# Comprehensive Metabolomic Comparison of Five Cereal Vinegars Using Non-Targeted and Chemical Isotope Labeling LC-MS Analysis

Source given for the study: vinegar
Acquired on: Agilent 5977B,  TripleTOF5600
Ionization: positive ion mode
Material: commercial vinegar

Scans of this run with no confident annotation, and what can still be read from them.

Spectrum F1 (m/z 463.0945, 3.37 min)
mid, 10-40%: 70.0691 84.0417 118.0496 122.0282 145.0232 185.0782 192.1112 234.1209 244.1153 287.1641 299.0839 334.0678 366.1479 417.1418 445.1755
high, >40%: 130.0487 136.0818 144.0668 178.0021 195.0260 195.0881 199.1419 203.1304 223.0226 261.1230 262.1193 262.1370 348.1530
Small ions: 118.0496 C4H8NO3+. No formula scored well. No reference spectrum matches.

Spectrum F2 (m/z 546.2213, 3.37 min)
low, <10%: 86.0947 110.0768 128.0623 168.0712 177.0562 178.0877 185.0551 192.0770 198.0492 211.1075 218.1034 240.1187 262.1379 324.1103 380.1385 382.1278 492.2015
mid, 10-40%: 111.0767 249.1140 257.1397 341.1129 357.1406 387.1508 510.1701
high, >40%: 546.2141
Tentative composition C24H30N7O8+. What was isolated is the M+2 isotope of that ion. Estimated probability 0.78.

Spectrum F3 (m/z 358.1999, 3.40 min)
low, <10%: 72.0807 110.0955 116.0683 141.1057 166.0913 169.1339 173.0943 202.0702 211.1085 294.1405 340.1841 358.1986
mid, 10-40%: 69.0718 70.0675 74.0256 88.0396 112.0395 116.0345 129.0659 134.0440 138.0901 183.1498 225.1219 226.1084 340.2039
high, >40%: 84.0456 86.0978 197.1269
Small ions: 116.0345 C4H6NO3+, 112.0395 C5H6NO2+, 88.0396 C3H6NO2+, 84.0456 C4H6NO+. Commonly read as 84.0456 (glutamate or glutamine fragment), though other structures fit. No formula scored well. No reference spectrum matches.

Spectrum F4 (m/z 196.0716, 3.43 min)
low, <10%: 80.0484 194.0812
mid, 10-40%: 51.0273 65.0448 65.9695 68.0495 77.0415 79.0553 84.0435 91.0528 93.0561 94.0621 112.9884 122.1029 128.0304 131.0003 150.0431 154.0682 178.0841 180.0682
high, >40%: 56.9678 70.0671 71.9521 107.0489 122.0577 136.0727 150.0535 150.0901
Small ions: 68.0495 C4H6N+. No formula scored well. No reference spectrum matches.

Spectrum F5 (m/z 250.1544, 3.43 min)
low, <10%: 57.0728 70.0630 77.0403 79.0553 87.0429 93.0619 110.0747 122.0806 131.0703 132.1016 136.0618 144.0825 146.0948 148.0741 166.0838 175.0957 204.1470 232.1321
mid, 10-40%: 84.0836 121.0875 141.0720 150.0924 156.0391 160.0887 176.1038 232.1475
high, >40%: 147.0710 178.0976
Ion C13H20N3O2+, likely [M+H]+ of C13H19N3O2; structure open. Estimated probability 0.85.
Peak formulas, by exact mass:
178.0976 = C9H12N3O+
160.0887 = C11H12O+•
150.0924 = C9H12NO+
132.1016 = C6H14NO2+
79.0553 = C6H7+

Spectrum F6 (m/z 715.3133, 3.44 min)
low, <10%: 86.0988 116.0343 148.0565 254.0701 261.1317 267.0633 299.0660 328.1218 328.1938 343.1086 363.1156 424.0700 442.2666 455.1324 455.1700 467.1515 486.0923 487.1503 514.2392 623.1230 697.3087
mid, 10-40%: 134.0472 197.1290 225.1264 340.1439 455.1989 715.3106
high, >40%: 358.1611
Tentative composition C30H47N6O14+. Another ion of the same compound would help confirm this. Estimated probability 0.83.
Peak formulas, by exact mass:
715.3106 = C30H47N6O14+ (precursor)
487.1503 = C15H27N4O14+
455.1989 = C16H31N4O11+
455.1324 = C19H23N2O11+
340.1439 = C22H18N3O+
261.1317 = C8H17N6O4+
197.1290 = C10H17N2O2+
134.0472 = C5H4N5+
116.0343 = C4H6NO3+

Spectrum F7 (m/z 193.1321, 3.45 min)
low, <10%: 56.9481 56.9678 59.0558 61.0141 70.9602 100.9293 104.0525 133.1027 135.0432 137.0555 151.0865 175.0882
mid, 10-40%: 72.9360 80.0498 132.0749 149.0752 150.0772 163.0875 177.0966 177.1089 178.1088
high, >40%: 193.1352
Tentative composition C11H17N2O+. Another ion of the same compound would help confirm this.

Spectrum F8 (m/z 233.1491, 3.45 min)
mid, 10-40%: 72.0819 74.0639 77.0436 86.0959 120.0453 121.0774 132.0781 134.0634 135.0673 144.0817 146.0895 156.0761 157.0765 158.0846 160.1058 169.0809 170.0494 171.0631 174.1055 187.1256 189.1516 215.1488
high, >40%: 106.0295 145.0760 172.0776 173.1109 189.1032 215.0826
Small ions: 86.0959 C5H12N+, 72.0819 C4H10N+. Commonly read as 86.0959 (leucine or isoleucine immonium), though other structures fit. No formula scored well. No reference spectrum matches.

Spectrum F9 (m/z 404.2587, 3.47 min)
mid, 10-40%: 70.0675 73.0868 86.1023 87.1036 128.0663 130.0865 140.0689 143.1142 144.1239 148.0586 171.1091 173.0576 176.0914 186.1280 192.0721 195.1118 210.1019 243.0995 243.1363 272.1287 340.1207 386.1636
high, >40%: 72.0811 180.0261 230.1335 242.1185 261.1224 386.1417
Small ions: 144.1239 C5H14N5+, 72.0811 C4H10N+. No formula scored well. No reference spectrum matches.

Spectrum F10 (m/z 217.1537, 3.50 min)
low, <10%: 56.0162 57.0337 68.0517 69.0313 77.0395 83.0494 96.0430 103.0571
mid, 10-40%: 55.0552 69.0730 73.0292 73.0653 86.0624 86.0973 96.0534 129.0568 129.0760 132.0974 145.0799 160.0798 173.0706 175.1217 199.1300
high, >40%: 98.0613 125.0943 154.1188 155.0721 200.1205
Small ions: 86.0973 C5H12N+, 73.0653 C4H9O+, 73.0292 C3H5O2+, 57.0337 C3H5O+. Commonly read as 86.0973 (leucine or isoleucine immonium), though other structures fit. No formula scored well. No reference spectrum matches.

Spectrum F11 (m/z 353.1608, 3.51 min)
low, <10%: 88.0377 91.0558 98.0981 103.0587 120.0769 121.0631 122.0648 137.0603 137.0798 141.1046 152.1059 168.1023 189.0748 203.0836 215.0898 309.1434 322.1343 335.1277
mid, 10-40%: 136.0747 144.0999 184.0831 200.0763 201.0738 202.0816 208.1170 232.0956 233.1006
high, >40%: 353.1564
No formula scored well. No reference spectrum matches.

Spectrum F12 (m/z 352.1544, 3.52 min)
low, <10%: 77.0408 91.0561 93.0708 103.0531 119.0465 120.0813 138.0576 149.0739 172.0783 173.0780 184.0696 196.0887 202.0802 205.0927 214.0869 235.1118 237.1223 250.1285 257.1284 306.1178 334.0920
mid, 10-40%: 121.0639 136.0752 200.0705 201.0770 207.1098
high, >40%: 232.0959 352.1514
Small ions: 120.0813 C8H10N+, 93.0708 C7H9+. Commonly read as 120.0813 (phenylalanine immonium), though other structures fit. No formula scored well. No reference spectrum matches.

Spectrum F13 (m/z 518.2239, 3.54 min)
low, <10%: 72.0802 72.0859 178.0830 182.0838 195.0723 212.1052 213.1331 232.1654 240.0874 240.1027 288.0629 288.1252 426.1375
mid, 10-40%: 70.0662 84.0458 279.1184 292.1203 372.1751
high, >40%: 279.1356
Tentative composition C24H32N5O8+. Estimated probability 0.54.
Peak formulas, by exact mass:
372.1751 = C16H26N3O7+
288.1252 = C16H18NO4+
279.1356 = C14H19N2O4+
240.1027 = C15H14NO2+
232.1654 = C10H22N3O3+
195.0723 = C4H11N4O5+
70.0662 = C4H8N+

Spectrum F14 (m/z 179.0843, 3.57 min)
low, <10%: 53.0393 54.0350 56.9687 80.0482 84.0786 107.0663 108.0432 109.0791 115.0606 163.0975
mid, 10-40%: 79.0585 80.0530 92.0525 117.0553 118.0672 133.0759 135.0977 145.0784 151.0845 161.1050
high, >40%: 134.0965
Small ions: 54.0350 C3H4N+, 53.0393 C4H5+. No formula scored well. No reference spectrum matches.

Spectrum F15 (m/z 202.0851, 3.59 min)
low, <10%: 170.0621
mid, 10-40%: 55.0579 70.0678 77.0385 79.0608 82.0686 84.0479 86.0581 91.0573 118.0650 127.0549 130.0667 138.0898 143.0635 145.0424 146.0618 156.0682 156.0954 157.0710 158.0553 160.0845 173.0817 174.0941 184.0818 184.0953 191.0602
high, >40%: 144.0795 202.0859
Small ions: 127.0549 C10H7+, 118.0650 C8H8N+, 77.0385 C6H5+. No formula scored well. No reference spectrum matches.

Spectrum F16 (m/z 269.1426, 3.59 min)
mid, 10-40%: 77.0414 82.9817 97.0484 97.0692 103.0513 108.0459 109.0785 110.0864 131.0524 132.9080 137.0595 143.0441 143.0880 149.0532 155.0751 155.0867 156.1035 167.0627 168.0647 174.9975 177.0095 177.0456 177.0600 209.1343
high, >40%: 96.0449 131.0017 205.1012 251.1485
No formula scored well. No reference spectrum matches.

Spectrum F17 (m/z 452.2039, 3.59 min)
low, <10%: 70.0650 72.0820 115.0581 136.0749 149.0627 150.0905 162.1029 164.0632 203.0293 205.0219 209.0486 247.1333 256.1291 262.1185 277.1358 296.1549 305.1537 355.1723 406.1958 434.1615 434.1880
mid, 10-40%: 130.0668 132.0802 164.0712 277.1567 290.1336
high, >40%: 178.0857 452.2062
Small ions: 72.0820 C4H10N+, 70.0650 C4H8N+. No formula scored well. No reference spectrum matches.

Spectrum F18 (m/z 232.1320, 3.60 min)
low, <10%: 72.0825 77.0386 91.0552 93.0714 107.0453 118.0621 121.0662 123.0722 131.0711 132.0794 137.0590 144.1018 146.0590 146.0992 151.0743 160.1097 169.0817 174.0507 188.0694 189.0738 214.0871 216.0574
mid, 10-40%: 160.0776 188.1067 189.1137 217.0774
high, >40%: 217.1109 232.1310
Small ions: 131.0711 C6H11O3+, 77.0386 C6H5+. Formula candidates: C14H18NO2+ 0.33. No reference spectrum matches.

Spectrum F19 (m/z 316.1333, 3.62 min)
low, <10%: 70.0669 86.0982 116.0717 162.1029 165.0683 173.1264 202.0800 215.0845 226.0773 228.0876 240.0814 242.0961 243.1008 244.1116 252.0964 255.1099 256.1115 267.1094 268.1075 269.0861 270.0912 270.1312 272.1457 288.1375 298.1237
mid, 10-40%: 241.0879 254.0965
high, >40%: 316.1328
Tentative composition C21H18NO2+. Estimated probability 0.56.
Peak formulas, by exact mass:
316.1328 = C21H18NO2+ (precursor)
298.1237 = C21H16NO+
288.1375 = C20H18NO+
272.1457 = C20H18N+
270.0912 = C19H12NO+
256.1115 = C19H14N+
254.0965 = C19H12N+
244.1116 = C18H14N+
242.0961 = C18H12N+
241.0879 = C18H11N+•
240.0814 = C18H10N+
226.0773 = C18H10+•
215.0845 = C17H11+
116.0717 = C5H10NO2+
